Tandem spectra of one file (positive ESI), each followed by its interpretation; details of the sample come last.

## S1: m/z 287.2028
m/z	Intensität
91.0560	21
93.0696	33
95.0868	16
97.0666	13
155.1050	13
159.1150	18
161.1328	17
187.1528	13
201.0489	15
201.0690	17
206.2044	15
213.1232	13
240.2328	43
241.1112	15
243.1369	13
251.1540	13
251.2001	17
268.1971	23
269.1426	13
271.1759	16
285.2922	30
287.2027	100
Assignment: Low-mass fragments fit 161.1328 C12H17+. RT = 5.0 min

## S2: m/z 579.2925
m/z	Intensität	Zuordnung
91.0565	3
101.0597	2
143.1102	2
221.1121	2
226.1549	2
227.1285	4	C12H19O4+
269.1719	2
301.1401	100	C16H22NaO4+
302.1480	19
302.2117	2
303.1497	3
305.2104	3
320.1631	2
371.2463	3
393.2372	3
402.3140	2
415.2679	2
541.3404	2
576.3803	13
577.3340	3
577.3800	6
Assignment: Tentative composition C32H44NaO8+. Another ion of the same compound would help confirm this. RT = 6.4 min

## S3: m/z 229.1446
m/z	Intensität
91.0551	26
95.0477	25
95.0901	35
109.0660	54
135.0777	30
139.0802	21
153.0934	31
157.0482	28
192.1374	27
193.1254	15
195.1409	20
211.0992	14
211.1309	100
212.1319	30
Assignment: Tentative composition C12H21O4+. A better scan would help confirm this. RT = 2.3 min

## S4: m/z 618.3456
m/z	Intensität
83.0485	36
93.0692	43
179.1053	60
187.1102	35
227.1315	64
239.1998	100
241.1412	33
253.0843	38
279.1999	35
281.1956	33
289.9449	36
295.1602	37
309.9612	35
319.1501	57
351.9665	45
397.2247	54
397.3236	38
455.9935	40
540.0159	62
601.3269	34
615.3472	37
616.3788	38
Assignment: Tentative composition C28H57O10S2+. What was isolated is the M+1 isotope of that ion. RT = 5.1 min

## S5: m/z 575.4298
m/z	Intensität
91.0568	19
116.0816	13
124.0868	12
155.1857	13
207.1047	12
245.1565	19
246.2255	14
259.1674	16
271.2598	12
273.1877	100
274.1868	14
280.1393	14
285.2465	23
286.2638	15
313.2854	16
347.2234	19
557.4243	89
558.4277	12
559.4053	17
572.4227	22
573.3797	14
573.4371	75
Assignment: Tentative composition C35H59O6+. A better scan would help confirm this. Much of the strong signal is not assigned to this ion. RT = 8.2 min

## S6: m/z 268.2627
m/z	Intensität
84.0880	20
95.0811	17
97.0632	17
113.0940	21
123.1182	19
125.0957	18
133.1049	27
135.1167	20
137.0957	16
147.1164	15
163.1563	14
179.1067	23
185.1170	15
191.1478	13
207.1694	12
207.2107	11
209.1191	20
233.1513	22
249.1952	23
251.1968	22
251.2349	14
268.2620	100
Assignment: Tentative composition C17H34NO+. RT = 6.3 min

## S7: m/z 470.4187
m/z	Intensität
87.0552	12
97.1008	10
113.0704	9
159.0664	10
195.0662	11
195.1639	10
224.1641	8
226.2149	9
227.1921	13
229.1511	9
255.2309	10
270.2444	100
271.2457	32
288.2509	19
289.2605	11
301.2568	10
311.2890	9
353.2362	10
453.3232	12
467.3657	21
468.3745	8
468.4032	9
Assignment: The ion is C28H56NO4+. RT = 8.7 min

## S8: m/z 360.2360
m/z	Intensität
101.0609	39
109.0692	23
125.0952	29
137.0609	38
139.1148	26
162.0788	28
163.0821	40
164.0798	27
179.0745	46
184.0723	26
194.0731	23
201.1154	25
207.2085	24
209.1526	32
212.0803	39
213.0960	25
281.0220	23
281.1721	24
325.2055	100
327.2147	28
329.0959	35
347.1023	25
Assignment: Low-mass fragments fit 101.0609 C5H9O2+. RT = 3.8 min

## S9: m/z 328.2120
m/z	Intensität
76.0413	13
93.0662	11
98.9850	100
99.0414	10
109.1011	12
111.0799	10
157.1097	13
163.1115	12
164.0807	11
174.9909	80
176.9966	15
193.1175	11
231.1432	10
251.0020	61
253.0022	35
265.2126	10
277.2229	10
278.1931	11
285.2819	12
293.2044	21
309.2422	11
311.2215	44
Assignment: Tentative composition C17H30NO5+. This spectrum alone may not be enough to confirm it. Much of the strong signal is not assigned to this ion. RT = 4.9 min

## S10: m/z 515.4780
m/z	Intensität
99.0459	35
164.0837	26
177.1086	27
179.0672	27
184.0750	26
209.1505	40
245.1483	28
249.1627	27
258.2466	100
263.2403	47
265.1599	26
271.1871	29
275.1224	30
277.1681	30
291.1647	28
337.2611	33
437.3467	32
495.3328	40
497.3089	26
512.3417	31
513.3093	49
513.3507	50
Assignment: The ion is C30H63N2O4+. A better scan would help confirm this. Much of the strong signal is not assigned to this ion. RT = 5.6 min

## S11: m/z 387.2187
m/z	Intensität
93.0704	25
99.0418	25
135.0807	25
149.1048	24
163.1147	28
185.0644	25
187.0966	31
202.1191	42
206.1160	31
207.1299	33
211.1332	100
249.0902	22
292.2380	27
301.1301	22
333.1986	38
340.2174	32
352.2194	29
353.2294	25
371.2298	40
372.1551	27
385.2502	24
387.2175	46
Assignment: Neutral losses: H2S to 353.2294. Low-mass fragments fit 93.0704 C7H9+. RT = 4.5 min

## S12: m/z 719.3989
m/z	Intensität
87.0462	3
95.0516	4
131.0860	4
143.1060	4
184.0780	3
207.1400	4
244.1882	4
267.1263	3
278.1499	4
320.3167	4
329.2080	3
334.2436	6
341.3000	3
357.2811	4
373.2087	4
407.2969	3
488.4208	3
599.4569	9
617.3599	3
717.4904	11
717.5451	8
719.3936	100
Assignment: Low-mass fragments fit 131.0860 C10H11+. RT = 8.3 min

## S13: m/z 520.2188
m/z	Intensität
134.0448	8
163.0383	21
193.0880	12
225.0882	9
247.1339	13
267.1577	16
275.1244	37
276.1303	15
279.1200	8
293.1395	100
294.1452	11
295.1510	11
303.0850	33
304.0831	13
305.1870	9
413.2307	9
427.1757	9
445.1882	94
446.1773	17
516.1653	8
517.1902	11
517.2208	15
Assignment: Neutral losses: C2H5NO2 to 445.1882. RT = 2.9 min

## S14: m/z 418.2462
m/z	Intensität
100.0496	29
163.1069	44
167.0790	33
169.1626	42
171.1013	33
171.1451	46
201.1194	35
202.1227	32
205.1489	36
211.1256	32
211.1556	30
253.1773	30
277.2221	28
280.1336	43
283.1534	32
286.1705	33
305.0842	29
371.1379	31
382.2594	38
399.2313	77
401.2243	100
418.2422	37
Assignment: Low-mass fragments fit 163.1069 C6H15N2O3+, 100.0496 C3H6N3O+. RT = 5.1 min

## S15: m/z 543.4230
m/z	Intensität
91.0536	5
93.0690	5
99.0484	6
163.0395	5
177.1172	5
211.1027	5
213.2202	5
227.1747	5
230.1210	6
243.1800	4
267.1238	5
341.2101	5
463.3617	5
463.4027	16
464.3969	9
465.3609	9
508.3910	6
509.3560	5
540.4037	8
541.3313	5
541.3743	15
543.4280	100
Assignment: Unassigned. RT = 8.1 min

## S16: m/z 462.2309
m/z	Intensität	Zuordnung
83.0185	5
127.0344	3
143.0812	4
161.0988	5
162.0638	5
162.1029	3
170.0570	4
172.0842	5
173.1260	7
175.0793	4
181.0545	5
190.0881	4
227.0171	4	C9H7O7+
247.1289	24
248.1341	8
251.1324	5
265.1427	100	C15H21O4+
266.1528	6	C18H20NO+
268.1540	5	C14H22NO4+
311.1642	4
324.1387	3
427.1917	13
Assignment: Ion C21H36NO10+, likely [M+NH4]+ of C21H32O10; structure open. Likely class: Prenol lipids. A better scan would help confirm this. RT = 2.1 min.
Ranked candidates for C21H32O10 [M+NH4]+: dihydrophaseic acid 4-O-glucoside, CC(C=CC1(O)C2(C)COC1(C)CC(OC1OC(CO)C(O)C(O)C1O)C2)=CC(=O)O, p=36%; CC1C2(OC3OC(CO)C(O)C(O)C3O)CC34CC(=O)OC3(CC(O)C4C)C1(C)CO2, p=9%; other, p=55%

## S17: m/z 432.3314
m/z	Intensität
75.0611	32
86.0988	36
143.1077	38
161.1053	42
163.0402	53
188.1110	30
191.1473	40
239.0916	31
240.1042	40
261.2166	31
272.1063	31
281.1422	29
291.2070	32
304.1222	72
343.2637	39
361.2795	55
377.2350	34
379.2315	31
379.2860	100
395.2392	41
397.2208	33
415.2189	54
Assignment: Low-mass fragments fit 143.1077 C8H15O2+. RT = 3.9 min

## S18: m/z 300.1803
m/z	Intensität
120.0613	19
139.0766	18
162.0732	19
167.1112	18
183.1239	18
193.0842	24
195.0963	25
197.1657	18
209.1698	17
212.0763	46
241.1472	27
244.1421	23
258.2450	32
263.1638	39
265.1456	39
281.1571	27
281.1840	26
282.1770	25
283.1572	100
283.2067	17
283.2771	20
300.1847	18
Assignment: Tentative composition C15H26NO5+. Another ion of the same compound would help confirm this. Much of the strong signal is not assigned to this ion. RT = 3.4 min

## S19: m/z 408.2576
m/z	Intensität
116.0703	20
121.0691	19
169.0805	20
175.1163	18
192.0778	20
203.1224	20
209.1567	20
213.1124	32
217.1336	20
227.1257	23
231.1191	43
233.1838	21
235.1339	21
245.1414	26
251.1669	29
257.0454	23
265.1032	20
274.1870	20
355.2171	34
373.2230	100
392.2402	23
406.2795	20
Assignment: Tentative composition C19H38NO8+. Another ion of the same compound would help confirm this. Much of the strong signal is not assigned to this ion. RT = 3.9 min

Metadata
Sample origin: Homo sapiens
Acquired on: maXis
Preparation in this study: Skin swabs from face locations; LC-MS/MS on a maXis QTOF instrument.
Run details: time: day 1, 8 hours after first use; material: facial skin swab; treatment: Colgate facial cleanser
Study: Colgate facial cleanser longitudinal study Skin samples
Tags: Facial cleanser, skin, temporal
